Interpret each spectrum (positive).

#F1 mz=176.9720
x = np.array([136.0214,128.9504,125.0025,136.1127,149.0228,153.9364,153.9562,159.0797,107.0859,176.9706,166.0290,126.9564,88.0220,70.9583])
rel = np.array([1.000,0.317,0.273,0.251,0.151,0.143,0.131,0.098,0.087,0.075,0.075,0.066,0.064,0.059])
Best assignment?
Unknown. Observed at 4.7 min.

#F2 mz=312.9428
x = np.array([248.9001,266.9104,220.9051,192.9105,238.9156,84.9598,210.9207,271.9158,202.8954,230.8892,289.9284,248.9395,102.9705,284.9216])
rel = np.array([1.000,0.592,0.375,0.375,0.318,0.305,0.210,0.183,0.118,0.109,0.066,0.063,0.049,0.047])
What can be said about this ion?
Likely inorganic or metal-containing ion. (p = 0.80). Observed at 4.6 min.

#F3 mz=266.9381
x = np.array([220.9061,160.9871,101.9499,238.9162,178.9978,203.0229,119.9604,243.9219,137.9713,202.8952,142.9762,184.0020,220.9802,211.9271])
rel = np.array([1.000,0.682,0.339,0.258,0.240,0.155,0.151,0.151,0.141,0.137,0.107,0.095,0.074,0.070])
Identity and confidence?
Likely inorganic or metal-containing ion. (p = 0.80). Observed at 4.7 min.

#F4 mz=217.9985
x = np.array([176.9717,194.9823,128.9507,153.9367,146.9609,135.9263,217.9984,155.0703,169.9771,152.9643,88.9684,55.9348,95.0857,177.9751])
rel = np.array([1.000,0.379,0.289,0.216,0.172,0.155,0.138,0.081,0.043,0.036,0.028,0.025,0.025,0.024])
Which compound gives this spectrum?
Likely inorganic or metal-containing ion. (p = 0.80). Observed at 4.9 min.

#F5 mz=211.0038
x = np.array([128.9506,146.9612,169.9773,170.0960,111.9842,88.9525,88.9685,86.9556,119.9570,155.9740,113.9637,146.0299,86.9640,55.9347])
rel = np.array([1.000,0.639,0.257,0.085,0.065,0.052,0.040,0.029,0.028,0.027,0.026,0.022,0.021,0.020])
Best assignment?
Likely inorganic or metal-containing ion. (p = 0.80). Observed at 5.5 min.

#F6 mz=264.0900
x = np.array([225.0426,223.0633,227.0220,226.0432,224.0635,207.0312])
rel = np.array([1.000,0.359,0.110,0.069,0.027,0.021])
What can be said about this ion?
Likely siloxane background ion. (p = 0.95). Observed at 5.6 min.

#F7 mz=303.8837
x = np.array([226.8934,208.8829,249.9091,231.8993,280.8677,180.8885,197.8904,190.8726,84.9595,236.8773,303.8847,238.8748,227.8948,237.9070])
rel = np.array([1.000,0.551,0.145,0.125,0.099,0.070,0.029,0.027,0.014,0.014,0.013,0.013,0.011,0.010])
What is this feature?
Likely inorganic or metal-containing ion. (p = 0.80). Observed at 4.7 min.

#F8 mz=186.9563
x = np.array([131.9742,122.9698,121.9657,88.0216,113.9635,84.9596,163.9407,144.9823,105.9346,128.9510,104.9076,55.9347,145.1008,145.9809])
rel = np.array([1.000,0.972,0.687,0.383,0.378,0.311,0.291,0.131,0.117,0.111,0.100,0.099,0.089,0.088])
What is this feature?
Likely inorganic or metal-containing ion. (p = 0.80). Observed at 4.8 min.

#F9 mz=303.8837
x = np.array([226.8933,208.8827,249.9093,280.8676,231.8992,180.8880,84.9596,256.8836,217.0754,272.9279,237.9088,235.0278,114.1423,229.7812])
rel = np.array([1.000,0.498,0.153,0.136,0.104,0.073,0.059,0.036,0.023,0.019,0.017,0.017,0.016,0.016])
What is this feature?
Likely inorganic or metal-containing ion. (p = 0.80). Observed at 5.8 min.

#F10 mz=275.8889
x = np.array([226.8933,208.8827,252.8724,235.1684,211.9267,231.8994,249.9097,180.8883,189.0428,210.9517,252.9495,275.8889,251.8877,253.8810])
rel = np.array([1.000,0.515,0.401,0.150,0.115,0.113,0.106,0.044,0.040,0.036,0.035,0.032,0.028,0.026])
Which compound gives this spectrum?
Likely inorganic or metal-containing ion. (p = 0.80). Observed at 5.0 min.

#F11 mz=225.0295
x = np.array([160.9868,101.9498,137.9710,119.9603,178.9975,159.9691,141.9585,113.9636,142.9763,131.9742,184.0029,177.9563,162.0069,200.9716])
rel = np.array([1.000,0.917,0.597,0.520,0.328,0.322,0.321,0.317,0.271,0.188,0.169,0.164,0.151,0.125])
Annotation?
Likely inorganic or metal-containing ion. (p = 0.80). Observed at 4.8 min.

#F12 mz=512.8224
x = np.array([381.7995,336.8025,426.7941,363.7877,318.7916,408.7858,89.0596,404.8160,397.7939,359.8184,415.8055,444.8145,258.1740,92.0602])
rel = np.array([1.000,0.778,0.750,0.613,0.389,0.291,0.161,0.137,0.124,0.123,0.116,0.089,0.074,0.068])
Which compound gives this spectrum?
Likely inorganic or metal-containing ion. (p = 0.80). Observed at 5.4 min.

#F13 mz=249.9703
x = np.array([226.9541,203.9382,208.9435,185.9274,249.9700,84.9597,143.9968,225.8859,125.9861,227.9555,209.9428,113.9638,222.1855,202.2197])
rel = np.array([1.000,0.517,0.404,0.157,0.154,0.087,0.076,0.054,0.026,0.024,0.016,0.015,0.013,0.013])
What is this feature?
Likely inorganic or metal-containing ion. (p = 0.80). Observed at 5.1 min.

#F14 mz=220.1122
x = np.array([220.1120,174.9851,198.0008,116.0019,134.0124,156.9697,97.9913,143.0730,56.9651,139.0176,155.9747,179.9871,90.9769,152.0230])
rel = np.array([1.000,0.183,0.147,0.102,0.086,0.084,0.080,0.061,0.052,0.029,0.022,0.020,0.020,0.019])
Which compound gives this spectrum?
Likely formula C16H13N ([M+H]+, ion C16H14N+). Observed at 4.8 min.

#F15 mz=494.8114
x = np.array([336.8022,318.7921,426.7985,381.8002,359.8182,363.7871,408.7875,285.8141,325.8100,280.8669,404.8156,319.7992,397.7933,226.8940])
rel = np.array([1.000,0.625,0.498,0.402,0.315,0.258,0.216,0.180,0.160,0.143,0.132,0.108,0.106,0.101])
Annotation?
Likely inorganic or metal-containing ion. (p = 0.80). Observed at 5.4 min.

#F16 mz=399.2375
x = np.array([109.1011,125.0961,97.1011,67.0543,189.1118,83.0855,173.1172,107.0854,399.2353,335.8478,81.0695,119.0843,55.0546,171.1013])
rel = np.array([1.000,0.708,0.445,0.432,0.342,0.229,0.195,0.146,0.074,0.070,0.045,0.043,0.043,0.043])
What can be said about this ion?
Likely formula C21H34O7 ([M+H]+, ion C21H35O7+). (p = 0.71). Observed at 5.5 min.
Peak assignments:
- 55.0546 C4H7+
- 67.0543 C5H7+
- 81.0695 C6H9+
- 83.0855 C6H11+
- 97.1011 C7H13+
- 107.0854 C8H11+
- 109.1011 C8H13+
- 125.0961 C8H13O+
- 171.1013 C9H15O3+
- 173.1172 C9H17O3+
- 189.1118 C9H17O4+
- 399.2353 C21H35O7+ (precursor)

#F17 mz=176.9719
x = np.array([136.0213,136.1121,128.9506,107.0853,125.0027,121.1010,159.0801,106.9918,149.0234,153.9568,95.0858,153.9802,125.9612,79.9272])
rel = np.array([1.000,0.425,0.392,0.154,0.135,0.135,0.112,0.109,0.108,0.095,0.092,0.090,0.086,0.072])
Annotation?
No annotation. Observed at 5.3 min.

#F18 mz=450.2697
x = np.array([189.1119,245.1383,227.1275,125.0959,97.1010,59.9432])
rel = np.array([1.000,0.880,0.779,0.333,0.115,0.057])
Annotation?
Tentative composition C21H40NO9+. Observed at 5.1 min.
Peak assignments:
- 97.1010 C7H13+
- 125.0959 C8H13O+
- 189.1119 C9H17O4+
- 227.1275 C12H19O4+
- 245.1383 C12H21O5+

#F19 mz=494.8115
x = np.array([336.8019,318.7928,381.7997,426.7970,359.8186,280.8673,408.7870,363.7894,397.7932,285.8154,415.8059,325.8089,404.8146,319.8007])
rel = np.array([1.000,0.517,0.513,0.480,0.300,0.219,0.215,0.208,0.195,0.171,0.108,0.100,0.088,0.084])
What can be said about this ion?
Likely inorganic or metal-containing ion. (p = 0.80). Observed at 4.9 min.

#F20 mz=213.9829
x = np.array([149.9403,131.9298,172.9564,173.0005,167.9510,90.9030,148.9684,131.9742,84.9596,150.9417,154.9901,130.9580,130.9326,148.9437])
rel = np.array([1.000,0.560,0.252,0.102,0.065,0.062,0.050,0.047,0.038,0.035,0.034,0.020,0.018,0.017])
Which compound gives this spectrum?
Likely inorganic or metal-containing ion. (p = 0.80). Observed at 5.5 min.

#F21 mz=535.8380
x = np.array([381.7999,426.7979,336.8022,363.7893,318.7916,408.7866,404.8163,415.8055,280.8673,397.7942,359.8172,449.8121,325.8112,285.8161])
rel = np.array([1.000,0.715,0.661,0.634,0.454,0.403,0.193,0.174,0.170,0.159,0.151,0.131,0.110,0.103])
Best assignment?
Likely inorganic or metal-containing ion. (p = 0.80). Observed at 5.1 min.

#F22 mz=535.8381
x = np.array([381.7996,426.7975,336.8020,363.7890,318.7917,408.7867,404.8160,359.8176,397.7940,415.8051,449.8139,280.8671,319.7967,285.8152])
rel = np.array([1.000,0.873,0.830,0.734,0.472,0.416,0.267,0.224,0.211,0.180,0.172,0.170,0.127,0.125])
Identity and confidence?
Likely inorganic or metal-containing ion. (p = 0.80). Observed at 5.5 min.

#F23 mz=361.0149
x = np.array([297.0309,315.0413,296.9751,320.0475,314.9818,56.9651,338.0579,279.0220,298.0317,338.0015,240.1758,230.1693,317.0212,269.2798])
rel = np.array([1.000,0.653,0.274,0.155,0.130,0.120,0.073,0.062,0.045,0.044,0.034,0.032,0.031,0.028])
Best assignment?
Ranked ion formulas (unconfirmed): C12H13N2O7S2+ (49% of fragment height). Observed at 5.6 min.

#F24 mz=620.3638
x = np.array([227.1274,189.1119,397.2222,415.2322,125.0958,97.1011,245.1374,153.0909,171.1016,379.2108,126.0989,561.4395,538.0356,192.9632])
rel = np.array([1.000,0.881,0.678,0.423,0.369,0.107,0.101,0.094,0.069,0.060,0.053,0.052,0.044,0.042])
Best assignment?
Tentative composition C30H54NO12+. Observed at 6.1 min.
Peak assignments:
- 97.1011 C7H13+
- 125.0958 C8H13O+
- 153.0909 C9H13O2+
- 171.1016 C9H15O3+
- 189.1119 C9H17O4+
- 227.1274 C12H19O4+
- 245.1374 C12H21O5+
- 397.2222 C21H33O7+
- 415.2322 C21H35O8+

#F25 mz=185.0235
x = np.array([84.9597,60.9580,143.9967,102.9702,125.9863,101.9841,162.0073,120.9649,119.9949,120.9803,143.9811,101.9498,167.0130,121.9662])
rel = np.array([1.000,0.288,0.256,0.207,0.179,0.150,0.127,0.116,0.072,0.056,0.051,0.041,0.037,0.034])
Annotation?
Likely calcium adduct ion: CaC5H9N2O3+. (p = 0.93). Observed at 4.5 min.

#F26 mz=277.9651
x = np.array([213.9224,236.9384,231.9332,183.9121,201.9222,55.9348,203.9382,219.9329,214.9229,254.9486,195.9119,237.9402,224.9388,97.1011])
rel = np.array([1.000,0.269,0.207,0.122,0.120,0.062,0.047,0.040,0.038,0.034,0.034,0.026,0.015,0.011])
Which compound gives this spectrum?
Likely inorganic or metal-containing ion. (p = 0.80). Observed at 5.2 min.

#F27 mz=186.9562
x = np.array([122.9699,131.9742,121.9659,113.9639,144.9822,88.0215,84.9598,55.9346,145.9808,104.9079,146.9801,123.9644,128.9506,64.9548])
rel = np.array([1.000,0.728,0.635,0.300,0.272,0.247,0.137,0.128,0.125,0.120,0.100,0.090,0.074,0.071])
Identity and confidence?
Likely inorganic or metal-containing ion. (p = 0.80). Observed at 5.6 min.

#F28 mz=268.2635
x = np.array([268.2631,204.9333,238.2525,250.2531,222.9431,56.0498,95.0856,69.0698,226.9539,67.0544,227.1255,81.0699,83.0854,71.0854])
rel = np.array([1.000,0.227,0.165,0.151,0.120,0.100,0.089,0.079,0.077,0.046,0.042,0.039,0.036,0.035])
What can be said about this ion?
Ion formula C17H34NO+; adduct and structure open. (p = 1.00). Observed at 5.8 min.
Peak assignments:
- 56.0498 C3H6N+
- 67.0544 C5H7+
- 69.0698 C5H9+
- 71.0854 C5H11+
- 81.0699 C6H9+
- 83.0854 C6H11+
- 95.0856 C7H11+
- 238.2525 C16H32N+ (CH2O lost)
- 250.2531 C17H32N+ (H2O lost)
- 268.2631 C17H34NO+ (precursor)

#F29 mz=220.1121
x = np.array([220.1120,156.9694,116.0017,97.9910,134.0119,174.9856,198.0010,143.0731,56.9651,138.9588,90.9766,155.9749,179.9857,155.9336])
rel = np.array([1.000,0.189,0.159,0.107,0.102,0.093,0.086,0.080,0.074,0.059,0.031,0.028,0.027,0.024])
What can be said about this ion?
Likely formula C16H13N ([M+H]+, ion C16H14N+). Observed at 5.4 min.

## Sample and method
MS platform: Q Exactive
Sample: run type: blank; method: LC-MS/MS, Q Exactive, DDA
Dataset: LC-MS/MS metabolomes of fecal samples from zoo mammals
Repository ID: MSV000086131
